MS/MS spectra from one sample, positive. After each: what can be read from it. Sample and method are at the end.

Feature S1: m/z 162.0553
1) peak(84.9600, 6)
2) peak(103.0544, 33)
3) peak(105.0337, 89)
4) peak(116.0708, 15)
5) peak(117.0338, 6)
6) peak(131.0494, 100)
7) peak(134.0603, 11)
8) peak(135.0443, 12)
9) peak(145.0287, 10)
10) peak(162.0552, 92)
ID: Losses from the precursor: HCN to 135.0443, CO to 134.0603. Ion formula C9H8NO2+; adduct and structure open. Confidence 0.94. It comes off at 132 s.

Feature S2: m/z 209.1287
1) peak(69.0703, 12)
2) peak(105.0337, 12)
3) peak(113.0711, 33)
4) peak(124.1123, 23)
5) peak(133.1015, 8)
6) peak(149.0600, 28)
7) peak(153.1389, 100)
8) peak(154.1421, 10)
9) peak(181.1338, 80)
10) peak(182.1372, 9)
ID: Losses from the precursor: CO to 181.1338. Best ion formula, uncertain: C11H17N2O2+. Confidence 0.83. It comes off at 132 s.

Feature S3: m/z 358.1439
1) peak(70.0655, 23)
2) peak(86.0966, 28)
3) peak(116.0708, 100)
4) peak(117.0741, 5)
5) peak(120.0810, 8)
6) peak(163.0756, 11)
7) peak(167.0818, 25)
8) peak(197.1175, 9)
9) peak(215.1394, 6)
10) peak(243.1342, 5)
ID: Best ion formula, uncertain: C15H24N3O5S+. Confidence 0.59. It comes off at 138 s.
Possible structures (probability): CSCCC(NC(=O)C1CCC(=O)N1)C(=O)N1CCCC1C(=O)O as [M+H]+ (in silico), p=0.12; Glu-Met-Pro, CSCCC(NC(=O)C(N)CCC(=O)O)C(=O)N1CCCC1C(=O)O as [M+H-H2O]+, p=0.07; none of these, p=0.81

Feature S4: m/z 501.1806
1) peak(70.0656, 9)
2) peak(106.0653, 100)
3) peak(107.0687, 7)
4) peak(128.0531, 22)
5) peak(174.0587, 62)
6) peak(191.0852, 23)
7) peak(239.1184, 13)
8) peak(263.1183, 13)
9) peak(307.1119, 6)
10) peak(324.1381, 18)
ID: Low-mass fragments fit 106.0653 C7H8N+, 70.0656 C4H8N+. Candidate ion formulas, none certain: C24H29N4O6S+, score 0.20. It comes off at 140 s.

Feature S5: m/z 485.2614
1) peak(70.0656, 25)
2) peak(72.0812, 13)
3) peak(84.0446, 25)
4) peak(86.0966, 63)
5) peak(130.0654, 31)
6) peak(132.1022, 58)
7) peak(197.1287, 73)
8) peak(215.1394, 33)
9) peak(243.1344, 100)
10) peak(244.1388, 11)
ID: Best ion formula, uncertain: C22H37N4O8+. Confidence 0.90. It comes off at 134 s.

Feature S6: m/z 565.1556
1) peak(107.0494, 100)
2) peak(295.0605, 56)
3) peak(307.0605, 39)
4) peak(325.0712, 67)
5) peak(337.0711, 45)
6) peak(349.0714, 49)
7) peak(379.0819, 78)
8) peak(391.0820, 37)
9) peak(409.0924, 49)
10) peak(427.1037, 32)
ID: Low-mass fragments fit 107.0494 C7H7O+. It comes off at 145 s.

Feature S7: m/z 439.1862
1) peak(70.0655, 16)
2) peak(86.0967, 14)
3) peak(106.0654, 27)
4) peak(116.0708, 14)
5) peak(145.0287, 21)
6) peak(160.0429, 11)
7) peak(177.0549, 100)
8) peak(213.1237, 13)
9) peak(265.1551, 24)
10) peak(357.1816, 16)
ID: Best ion formula, uncertain: C24H27N2O6+. Confidence 0.70. It comes off at 145 s.

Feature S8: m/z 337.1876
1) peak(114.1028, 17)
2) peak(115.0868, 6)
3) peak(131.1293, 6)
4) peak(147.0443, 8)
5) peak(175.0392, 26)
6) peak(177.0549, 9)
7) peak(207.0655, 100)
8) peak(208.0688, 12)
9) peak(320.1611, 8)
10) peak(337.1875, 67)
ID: Tentatively Sinapoylagmatine, COc1cc(C=CC(=O)NCCCCN=C(N)N)cc(OC)c1O (C16H24N4O4, [M+H]+). Likely class: Cinnamic acids and derivatives. Confidence 0.64. It comes off at 138 s.
Possible structures for C16H24N4O4 [M+H]+ (probability): Sinapoylagmatine, COc1cc(C=CC(=O)NCCCCN=C(N)N)cc(OC)c1O, p=0.64; none of these, p=0.36

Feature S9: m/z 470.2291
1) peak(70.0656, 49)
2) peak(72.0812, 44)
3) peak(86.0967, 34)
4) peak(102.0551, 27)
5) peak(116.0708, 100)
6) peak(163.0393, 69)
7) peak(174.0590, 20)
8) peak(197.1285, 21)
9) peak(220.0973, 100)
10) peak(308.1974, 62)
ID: Tentatively NCCCN(CCCCNC(=O)C=Cc1ccc(O)c(O)c1)C(=O)C=Cc1ccc(O)c(O)c1 or a related isomer (C25H31N3O6, [M+H]+). Confidence 0.51. It comes off at 144 s.

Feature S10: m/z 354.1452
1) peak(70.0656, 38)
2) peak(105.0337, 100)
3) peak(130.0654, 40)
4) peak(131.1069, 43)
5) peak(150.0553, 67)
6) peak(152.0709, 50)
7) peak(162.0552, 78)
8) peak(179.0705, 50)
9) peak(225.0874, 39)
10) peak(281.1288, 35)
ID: Best ion formula, uncertain: C19H20N3O4+. Confidence 0.53. It comes off at 142 s.

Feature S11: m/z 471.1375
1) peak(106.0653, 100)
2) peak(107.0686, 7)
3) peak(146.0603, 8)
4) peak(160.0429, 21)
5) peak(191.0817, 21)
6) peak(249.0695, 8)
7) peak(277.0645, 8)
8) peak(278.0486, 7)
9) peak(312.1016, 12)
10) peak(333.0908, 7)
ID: C19H27N4O6S2+; most likely C19H26N4O6S2 as [M+H]+. No structure assigned. Confidence 0.86. It comes off at 135 s.
Possible structures for C19H26N4O6S2 [M+H]+ (probability): CC1(C)SC(C(NC(=O)C(N)c2ccccc2)C(=O)NC(CS)C(=O)O)NC1C(=O)O (in silico), p=0.19; none of these, p=0.81

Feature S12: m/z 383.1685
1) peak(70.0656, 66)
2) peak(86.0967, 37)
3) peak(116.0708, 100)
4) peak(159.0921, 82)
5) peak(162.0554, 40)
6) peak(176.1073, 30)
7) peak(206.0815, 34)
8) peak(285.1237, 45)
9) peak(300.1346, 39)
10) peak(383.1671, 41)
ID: Low-mass fragments fit 159.0921 C10H11N2+, 116.0708 C5H10NO2+, 86.0967 C5H12N+, 70.0656 C4H8N+. It comes off at 141 s.

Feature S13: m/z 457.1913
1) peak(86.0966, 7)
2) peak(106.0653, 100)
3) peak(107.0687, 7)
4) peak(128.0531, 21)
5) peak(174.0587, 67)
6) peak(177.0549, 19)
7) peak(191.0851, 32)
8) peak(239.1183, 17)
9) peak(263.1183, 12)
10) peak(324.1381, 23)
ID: Low-mass fragments fit 106.0653 C7H8N+, 86.0966 C5H12N+. Candidate ion formulas, none certain: C23H29N4O4S+, score 0.62. If right, neutral C23H28N4O4S, [M+H]+. It comes off at 146 s.

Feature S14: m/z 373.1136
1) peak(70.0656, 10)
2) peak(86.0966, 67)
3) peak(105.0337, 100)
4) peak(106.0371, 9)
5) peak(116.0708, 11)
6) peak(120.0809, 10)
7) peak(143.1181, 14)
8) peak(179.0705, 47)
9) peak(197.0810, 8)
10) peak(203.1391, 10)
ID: Low-mass fragments fit 143.1181 C7H15N2O+, 120.0809 C8H10N+, 116.0708 C5H10NO2+, 86.0966 C5H12N+, 70.0656 C4H8N+. It comes off at 144 s.

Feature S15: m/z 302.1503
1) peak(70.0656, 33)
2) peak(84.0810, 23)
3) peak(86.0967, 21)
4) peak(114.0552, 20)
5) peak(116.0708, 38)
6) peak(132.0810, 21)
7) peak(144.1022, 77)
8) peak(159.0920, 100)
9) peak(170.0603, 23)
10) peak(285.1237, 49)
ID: Losses from the precursor: NH3 to 285.1237. Likely trp-pro, NC(Cc1c[nH]c2ccccc12)C(=O)N1CCCC1C(=O)O or a close isomer (C16H19N3O3, [M+H]+). Likely class: Carboxylic acids and derivatives. Confidence 0.79. It comes off at 143 s.
Possible structures for C16H19N3O3 [M+H]+ (probability): trp-pro, NC(Cc1c[nH]c2ccccc12)C(=O)N1CCCC1C(=O)O, p=0.79; none of these, p=0.21

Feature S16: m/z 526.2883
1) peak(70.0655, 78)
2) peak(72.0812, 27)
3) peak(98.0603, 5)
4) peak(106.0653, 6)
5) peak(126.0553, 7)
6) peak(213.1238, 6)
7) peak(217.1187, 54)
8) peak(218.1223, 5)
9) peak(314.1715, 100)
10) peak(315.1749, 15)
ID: Best ion formula, uncertain: C24H40N5O8+. Confidence 0.66. It comes off at 130 s.

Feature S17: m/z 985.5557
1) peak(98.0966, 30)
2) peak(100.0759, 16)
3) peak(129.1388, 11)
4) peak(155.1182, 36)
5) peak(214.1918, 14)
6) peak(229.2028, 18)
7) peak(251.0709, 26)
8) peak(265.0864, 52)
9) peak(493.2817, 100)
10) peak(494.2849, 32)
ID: Best ion formula, uncertain: C56H73N8O8+. Confidence 0.62. It comes off at 145 s.

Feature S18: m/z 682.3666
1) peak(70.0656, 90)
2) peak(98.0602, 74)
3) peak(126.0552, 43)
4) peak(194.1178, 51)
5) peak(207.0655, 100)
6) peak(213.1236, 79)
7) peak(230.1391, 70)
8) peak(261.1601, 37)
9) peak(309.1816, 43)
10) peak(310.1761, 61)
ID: Low-mass fragments fit 126.0552 C6H8NO2+, 98.0602 C5H8NO+, 70.0656 C4H8N+. It comes off at 134 s.

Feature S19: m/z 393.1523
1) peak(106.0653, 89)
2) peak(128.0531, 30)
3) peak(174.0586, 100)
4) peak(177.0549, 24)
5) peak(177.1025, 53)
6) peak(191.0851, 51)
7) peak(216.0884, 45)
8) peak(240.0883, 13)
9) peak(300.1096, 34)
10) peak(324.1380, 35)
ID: Ion formula C16H21N6O6+; adduct and structure open. Likely class: Carboxylic acids and derivatives. A better scan would help confirm this. Confidence 0.92. It comes off at 135 s.

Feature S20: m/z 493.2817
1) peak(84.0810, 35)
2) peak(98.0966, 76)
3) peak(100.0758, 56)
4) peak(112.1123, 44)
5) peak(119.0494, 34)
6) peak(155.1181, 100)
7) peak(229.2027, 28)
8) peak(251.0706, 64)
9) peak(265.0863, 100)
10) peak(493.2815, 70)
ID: Tentatively O=C1C2c3cc(ccc3OC2c2ccc(O)cc2)C2CC(O)=NCCCN1CCCCNCCCN2 or a related isomer (C28H36N4O4, [M+H]+). Likely class: 2-arylbenzofuran flavonoids. Confidence 0.52. It comes off at 138 s.
Possible structures for C28H36N4O4 [M+H]+ (probability): O=C1C2c3cc(ccc3OC2c2ccc(O)cc2)C2CC(O)=NCCCN1CCCCNCCCN2, p=0.37; O=C1CC2NCCCCNCCCN(CCCN1)C(=O)C1c3cc2ccc3OC1c1ccc(O)cc1, p=0.08; O=C1CC2NCCCNCCCCN(CCCN1)C(=O)C=Cc1ccc(O)c(c1)Oc1ccc2cc1, p=0.08; O=C1CC2NCCCNCCCCN(CCCN1)C(=O)C1c3c(cccc32)OC1c1ccc(O)cc1, p=0.06; none of these, p=0.41

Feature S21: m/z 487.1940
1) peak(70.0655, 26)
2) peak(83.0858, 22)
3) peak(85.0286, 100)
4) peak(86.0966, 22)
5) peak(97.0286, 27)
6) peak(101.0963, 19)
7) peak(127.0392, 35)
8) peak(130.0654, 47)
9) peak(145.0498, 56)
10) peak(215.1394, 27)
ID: C21H31N2O11+; most likely C21H27NO11 as [M+NH4]+. No structure assigned. A better scan would help confirm this. Confidence 0.83. It comes off at 134 s.

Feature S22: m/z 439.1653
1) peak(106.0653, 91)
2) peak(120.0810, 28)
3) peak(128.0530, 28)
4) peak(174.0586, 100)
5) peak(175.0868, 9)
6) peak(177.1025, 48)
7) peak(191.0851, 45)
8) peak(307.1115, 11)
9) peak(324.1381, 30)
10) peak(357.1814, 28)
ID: C19H27N4O6S+; most likely C19H26N4O6S as [M+H]+. No structure assigned. Likely class: Carboxylic acids and derivatives. Confidence 0.88. It comes off at 131 s.

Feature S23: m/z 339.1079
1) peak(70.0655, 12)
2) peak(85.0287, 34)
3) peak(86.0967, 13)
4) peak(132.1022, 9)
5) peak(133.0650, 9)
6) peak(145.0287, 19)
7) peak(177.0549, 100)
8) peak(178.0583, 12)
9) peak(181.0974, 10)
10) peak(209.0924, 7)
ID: Losses from the precursor: C6H10O5 to 177.0549. Low-mass fragments fit 132.1022 C6H14NO2+, 86.0967 C5H12N+, 85.0287 C4H5O2+, 70.0655 C4H8N+. It comes off at 141 s.

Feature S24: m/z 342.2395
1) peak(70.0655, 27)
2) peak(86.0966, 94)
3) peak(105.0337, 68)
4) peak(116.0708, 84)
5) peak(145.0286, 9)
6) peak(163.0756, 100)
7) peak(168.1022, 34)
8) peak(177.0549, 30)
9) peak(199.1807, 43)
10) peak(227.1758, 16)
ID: Tentatively Ile-Ile-Pro, CCC(C)C(N)C(=O)NC(C(=O)N1CCCC1C(=O)O)C(C)CC or a related isomer (C17H31N3O4, [M+H]+). Confidence 0.52. It comes off at 132 s.
Possible structures for C17H31N3O4 [M+H]+ (probability): Ile-Ile-Pro, CCC(C)C(N)C(=O)NC(C(=O)N1CCCC1C(=O)O)C(C)CC, p=0.06; Ile-Leu-Pro, CCC(C)C(N)C(=O)NC(CC(C)C)C(=O)N1CCCC1C(=O)O, p=0.04; none of these, p=0.90

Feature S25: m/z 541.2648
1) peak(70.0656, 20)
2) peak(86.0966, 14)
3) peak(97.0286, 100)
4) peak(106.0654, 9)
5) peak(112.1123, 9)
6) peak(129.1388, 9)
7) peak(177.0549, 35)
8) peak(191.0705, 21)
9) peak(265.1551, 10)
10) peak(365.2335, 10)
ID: Losses from the precursor: C6H8O6 to 365.2335. Low-mass fragments fit 129.1388 C7H17N2+, 112.1123 C7H14N+, 106.0654 C7H8N+, 97.0286 C5H5O2+, 86.0966 C5H12N+, 70.0656 C4H8N+. It comes off at 144 s.

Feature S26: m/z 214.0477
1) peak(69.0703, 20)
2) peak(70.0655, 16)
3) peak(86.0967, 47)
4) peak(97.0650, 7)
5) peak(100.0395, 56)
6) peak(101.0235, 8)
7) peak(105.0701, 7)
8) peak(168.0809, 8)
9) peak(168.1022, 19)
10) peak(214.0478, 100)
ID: Best ion formula, uncertain: C10H9NNaO3+. Another ion of the same compound would help confirm this. It comes off at 140 s.

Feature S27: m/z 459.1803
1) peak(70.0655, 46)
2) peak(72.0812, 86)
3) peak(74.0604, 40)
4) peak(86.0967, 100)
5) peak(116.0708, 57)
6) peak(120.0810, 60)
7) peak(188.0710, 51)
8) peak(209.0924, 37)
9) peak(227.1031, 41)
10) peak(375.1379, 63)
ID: Low-mass fragments fit 120.0810 C8H10N+, 116.0708 C5H10NO2+, 86.0967 C5H12N+, 74.0604 C3H8NO+, 72.0812 C4H10N+, 70.0655 C4H8N+. Candidate ion formulas, none certain: C20H31N2O8S+, score 0.67. It comes off at 133 s.

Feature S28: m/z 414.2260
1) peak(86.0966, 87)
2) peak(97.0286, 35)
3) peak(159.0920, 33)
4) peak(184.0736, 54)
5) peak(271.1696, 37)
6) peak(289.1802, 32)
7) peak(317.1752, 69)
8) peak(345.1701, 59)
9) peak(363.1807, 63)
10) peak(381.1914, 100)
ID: A weak lead: LPC 9:0;O, C17H36NO8P, [M+H]+. A better scan would help confirm this. Confidence 0.71. It comes off at 143 s.

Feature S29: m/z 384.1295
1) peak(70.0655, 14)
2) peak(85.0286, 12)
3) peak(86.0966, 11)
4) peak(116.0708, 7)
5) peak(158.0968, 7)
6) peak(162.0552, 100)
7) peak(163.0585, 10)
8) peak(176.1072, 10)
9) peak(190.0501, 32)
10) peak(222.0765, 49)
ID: Losses from the precursor: C6H10O5 to 222.0765. C17H22NO9+; most likely C17H21NO9 as [M+H]+. No structure assigned. Confidence 0.75. It comes off at 139 s.

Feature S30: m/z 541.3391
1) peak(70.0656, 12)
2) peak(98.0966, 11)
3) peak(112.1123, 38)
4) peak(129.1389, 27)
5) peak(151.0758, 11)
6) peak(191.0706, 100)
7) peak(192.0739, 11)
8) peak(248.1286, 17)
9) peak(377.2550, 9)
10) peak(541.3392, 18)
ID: C30H45N4O5+; most likely C30H44N4O5 as [M+H]+. No structure assigned. Confidence 0.88. It comes off at 141 s.

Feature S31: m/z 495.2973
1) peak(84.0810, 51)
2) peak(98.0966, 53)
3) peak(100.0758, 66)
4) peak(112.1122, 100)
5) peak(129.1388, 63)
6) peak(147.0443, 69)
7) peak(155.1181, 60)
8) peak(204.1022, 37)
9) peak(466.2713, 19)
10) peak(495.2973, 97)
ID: Tentatively O=C1CC(c2ccc(O)cc2)NCCCNCCCCN(C(=O)C=Cc2ccc(O)cc2)CCCN1 or a related isomer (C28H38N4O4, [M+H]+). Confidence 0.52. It comes off at 136 s.
Possible structures for C28H38N4O4 [M+H]+ (probability): O=C1CC(c2ccc(O)cc2)NCCCNCCCCN(C(=O)C=Cc2ccc(O)cc2)CCCN1, p=0.40; none of these, p=0.60

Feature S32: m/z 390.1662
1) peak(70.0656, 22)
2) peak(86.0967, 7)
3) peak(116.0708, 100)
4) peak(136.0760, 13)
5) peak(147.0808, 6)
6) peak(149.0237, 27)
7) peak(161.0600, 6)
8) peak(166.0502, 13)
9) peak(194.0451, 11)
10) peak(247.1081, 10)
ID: Low-mass fragments fit 136.0760 C8H10NO+, 116.0708 C5H10NO2+, 86.0967 C5H12N+, 70.0656 C4H8N+. Candidate ion formulas, none certain: C19H24N3O6+, score 0.63. If right, neutral C19H23N3O6, [M+H]+. It comes off at 135 s.

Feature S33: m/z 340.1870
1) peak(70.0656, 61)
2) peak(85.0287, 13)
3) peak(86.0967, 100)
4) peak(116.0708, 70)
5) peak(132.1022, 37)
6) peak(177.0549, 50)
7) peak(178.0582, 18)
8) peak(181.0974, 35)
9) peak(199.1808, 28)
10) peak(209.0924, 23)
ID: Best ion formula, uncertain: C16H26N3O5+. Confidence 0.55. It comes off at 140 s.
Possible structures for C16H25N3O5 [M+H]+ (probability): CCC(C)C(NC(=O)C1CCC(=O)N1)C(=O)N1CCCC1C(=O)O, p=0.08; CC(C)CC(NC(=O)C1CCC(=O)N1)C(=O)N1CCCC1C(=O)O, p=0.06; none of these, p=0.86

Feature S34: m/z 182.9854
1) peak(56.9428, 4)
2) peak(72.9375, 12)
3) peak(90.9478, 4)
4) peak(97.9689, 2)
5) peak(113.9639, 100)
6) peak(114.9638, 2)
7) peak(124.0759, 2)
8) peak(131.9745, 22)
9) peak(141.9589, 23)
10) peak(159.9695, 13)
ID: Reads as inorganic or metal-containing ion. Confidence 0.80. It comes off at 142 s.

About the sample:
Organism or sample type: Mus musculus
Acquired on: Q Exactive
Study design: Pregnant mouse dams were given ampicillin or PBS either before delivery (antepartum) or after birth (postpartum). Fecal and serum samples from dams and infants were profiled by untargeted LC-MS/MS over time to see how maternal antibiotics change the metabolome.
Method: C18 positive mode DDA Q Exactive
Material: feces
Data set: Maternal Infant Mouse Antibiotics
Tags: antibiotics, milk
MassIVE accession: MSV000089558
